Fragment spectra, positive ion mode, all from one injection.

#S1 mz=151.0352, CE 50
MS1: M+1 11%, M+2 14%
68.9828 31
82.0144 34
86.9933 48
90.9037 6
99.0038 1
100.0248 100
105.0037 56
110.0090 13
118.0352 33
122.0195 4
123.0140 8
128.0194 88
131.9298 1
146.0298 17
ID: Likely magnesium adduct ion: MgC5H7N2O2+. Confidence 0.79. Retention 1.0 min.

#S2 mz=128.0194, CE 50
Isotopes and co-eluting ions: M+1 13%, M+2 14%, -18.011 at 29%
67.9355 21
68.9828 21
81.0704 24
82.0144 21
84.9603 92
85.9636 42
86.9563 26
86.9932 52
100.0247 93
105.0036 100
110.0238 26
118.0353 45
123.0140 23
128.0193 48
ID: Likely magnesium adduct ion: MgC3H6NO3+. A better scan would help confirm this. Confidence 0.79. Retention 1.1 min.

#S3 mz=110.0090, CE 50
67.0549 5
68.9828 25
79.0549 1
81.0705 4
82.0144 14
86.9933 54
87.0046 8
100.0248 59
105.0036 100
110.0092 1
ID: Likely magnesium adduct ion: MgC3H4NO2+. Confidence 0.96. The spectrum may be mixed. Retention 1.1 min.

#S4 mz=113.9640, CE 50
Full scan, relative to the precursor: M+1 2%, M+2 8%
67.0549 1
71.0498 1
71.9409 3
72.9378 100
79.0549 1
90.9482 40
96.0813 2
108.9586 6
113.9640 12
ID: Likely iron adduct ion: FeC2H4NO+. Confidence 0.97. Retention 1.1 min.

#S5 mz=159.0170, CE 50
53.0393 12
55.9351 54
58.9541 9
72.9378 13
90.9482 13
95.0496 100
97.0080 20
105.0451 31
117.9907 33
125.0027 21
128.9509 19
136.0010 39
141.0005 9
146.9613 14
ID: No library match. No formula scored well. The spectrum may be mixed. Retention 1.1 min.

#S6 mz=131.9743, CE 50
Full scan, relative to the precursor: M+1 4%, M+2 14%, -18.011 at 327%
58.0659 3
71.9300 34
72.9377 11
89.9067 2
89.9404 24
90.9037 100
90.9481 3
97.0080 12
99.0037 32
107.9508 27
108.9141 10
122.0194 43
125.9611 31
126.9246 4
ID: Reads as inorganic or metal-containing ion. Confidence 0.80. Retention 1.1 min.

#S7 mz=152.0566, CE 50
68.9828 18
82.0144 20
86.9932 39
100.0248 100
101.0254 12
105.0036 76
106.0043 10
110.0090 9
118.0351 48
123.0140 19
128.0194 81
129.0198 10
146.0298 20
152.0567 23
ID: Composition C5H6N5O+; not identified further. A better scan would help confirm this. Some main peaks are unassigned, so the spectrum may be mixed. The spectrum may be mixed. Retention 1.1 min.

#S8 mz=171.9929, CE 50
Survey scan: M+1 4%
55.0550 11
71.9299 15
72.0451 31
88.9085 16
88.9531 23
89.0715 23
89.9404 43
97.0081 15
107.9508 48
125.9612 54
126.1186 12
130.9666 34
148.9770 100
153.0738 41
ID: Reads as inorganic or metal-containing ion. Confidence 0.80. Retention 1.1 min.

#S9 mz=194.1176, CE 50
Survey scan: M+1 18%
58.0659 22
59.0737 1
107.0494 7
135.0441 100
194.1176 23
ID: Tentatively (4-carboxyphenyl)methyl-trimethylazanium, C[N+](C)(C)Cc1ccc(C(=O)O)cc1 (C11H16NO2, [M]+). Confidence 0.58. Retention 1.1 min.
Possible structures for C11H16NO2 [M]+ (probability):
- (4-carboxyphenyl)methyl-trimethylazanium, C[N+](C)(C)Cc1ccc(C(=O)O)cc1: 58%
- (3-carboxyphenyl)methyl-trimethylazanium, C[N+](C)(C)Cc1cccc(C(=O)O)c1: 6%
- none of these: 36%
Assigned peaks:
- 58.0659 = C3H8N+
- 107.0494 = C7H7O+ loss of C4H9NO
- 135.0441 = C8H7O2+ loss of C3H9N
- 194.1176 = precursor

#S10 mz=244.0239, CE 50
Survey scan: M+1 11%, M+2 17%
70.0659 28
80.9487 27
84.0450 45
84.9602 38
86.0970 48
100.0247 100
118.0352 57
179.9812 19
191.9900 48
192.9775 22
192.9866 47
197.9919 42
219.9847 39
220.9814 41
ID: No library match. No formula scored well. Retention 1.1 min.

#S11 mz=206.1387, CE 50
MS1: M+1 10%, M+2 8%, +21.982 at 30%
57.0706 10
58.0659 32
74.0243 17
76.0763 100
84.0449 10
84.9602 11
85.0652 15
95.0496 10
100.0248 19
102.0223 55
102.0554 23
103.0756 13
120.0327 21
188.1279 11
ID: Tentatively Dexpanthenol, CC(C)(CO)C(O)C(=O)NCCCO (C9H19NO4, [M+H]+). Likely class: Fatty Acyls. Confidence 0.60. Retention 1.1 min.
Possible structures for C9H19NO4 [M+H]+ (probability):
- Dexpanthenol, CC(C)(CO)C(O)C(=O)NCCCO: 60%
- 2,3-dihydroxy-N-(3-hydroxypropyl)-3-methylpentanamide, CCC(C)(O)C(O)C(=O)NCCCO: 5%
- 2,4-dihydroxy-2-(3-hydroxypropylamino)-3,3-dimethylbutanal, CC(C)(CO)C(O)(C=O)NCCCO: 4%
- none of these: 31%
Assigned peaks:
- 57.0706 = C4H9+
- 58.0659 = C3H8N+
- 74.0243 = C2H4NO2+
- 76.0763 = C3H10NO+
- 84.0449 = C4H6NO+
- 85.0652 = C5H9O+
- 95.0496 = C6H7O+
- 102.0554 = C4H8NO2+
- 103.0756 = C5H11O2+
- 188.1279 = C9H18NO3+ loss of H2O

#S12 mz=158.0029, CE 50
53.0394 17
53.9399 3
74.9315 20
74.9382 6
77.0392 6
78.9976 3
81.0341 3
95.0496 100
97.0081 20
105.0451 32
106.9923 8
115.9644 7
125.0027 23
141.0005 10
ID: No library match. No formula scored well. The spectrum may be mixed. Retention 1.1 min.

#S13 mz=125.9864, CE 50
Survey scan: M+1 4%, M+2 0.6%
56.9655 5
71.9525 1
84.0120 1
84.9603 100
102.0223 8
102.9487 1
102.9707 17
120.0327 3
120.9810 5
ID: Likely calcium adduct ion: CaC3H4NO2+. Confidence 0.65. Retention 1.1 min.

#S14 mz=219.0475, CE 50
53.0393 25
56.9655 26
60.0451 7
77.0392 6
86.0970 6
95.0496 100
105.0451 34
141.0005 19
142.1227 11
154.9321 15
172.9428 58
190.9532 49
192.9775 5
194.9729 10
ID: C12H10O2S, seen as [M+H]+; assigned to Diphenylsulfone, O=S(=O)(c1ccccc1)c1ccccc1. Some main peaks are unassigned, so the spectrum may be mixed. The spectrum may be mixed. Retention 1.1 min.

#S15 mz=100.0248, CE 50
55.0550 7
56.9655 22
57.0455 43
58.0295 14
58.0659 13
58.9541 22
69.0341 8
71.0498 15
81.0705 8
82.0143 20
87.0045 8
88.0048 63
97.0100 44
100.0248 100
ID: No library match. No formula scored well. Mass differences fit H2O to 82.0143. The spectrum may be mixed. Retention 1.2 min.

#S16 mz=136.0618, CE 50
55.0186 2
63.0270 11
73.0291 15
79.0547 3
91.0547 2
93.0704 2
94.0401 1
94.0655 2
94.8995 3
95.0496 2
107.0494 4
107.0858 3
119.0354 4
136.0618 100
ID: Tentative composition C5H6N5+. The call may need more than this one scan. The spectrum may be mixed. Retention 1.2 min.

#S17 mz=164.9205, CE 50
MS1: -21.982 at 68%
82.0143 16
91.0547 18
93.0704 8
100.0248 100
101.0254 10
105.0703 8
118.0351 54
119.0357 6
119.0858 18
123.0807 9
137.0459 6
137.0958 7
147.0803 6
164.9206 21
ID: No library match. No formula scored well. Retention 1.2 min.

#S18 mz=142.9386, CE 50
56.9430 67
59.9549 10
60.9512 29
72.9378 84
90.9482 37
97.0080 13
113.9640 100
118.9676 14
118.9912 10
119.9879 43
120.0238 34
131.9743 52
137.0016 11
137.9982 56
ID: Reads as inorganic or metal-containing ion. Confidence 0.80. The spectrum may be mixed. Retention 1.2 min.

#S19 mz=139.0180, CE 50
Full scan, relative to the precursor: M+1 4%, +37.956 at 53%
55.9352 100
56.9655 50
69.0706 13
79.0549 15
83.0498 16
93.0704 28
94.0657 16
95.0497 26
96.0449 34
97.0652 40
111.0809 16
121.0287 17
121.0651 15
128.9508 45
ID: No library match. No formula scored well. Retention 1.2 min.

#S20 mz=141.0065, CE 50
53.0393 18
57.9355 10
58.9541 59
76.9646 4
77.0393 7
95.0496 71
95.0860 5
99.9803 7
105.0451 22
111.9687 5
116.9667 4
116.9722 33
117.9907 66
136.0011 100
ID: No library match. No formula scored well. The spectrum may be mixed. Retention 1.2 min.

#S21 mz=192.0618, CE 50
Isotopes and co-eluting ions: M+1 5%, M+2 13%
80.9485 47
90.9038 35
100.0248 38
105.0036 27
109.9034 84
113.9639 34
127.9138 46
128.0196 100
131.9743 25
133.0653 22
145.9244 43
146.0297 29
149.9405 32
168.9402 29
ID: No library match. No formula scored well. Retention 1.2 min.

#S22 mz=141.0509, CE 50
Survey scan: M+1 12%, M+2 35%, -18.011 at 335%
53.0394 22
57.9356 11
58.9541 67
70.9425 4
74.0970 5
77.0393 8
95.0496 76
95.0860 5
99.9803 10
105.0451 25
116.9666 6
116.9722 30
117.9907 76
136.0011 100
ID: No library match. No formula scored well. Retention 1.2 min.

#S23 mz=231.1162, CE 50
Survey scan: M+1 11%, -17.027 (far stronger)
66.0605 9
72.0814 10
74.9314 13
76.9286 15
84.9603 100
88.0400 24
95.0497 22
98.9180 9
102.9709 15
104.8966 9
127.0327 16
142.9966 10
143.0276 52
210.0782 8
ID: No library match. No formula scored well. Retention 1.2 min.

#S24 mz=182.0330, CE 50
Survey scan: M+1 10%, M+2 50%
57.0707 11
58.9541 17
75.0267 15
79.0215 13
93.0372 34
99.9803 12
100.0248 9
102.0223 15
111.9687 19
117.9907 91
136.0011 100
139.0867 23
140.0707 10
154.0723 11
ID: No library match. No formula scored well. Retention 1.2 min.

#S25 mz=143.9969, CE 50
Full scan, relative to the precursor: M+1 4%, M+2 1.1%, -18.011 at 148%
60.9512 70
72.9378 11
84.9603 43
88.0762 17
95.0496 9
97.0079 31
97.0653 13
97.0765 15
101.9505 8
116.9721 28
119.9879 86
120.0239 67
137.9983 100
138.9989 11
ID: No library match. No formula scored well. Retention 1.2 min.

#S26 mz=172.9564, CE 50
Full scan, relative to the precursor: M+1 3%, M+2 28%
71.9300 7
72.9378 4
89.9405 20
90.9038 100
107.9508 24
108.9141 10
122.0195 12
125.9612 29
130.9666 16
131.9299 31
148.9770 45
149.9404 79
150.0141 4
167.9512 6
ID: Reads as inorganic or metal-containing ion. Confidence 0.80. Retention 1.2 min.

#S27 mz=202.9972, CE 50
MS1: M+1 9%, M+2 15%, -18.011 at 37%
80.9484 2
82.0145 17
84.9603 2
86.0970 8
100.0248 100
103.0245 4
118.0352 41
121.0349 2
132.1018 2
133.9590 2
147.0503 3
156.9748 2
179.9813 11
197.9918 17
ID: Likely magnesium adduct ion: MgC4H7N2O4S+. Confidence 0.50. Retention 1.2 min.

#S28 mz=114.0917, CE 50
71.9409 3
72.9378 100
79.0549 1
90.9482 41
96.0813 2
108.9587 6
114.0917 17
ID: Tentative composition C6H12NO+. Some main peaks are unassigned, so the spectrum may be mixed. The spectrum may be mixed. Retention 1.2 min.

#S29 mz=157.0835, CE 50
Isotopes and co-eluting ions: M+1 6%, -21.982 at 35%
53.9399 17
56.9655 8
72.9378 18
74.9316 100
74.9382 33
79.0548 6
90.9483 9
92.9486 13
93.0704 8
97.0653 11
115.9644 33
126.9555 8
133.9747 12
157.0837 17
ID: Composition C6H14NaO3+; not identified further. This ion alone may not settle the call. Some main peaks are unassigned, so the spectrum may be mixed. Retention 1.2 min.

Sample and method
Acquired on: Thermo Q Exactive HF hybrid Orbitrap
Study design: Particulate metabolites were measured in surface seawater near the Hawaiian coast during a volcanic eruption. Stations differ in impact from lava-driven upwelling, with one station inside a phytoplankton bloom and another oligotrophic. The study asks how community metabolism differs between them.
Run type: pooled QC
This injection: material: Phytoplankton
Title: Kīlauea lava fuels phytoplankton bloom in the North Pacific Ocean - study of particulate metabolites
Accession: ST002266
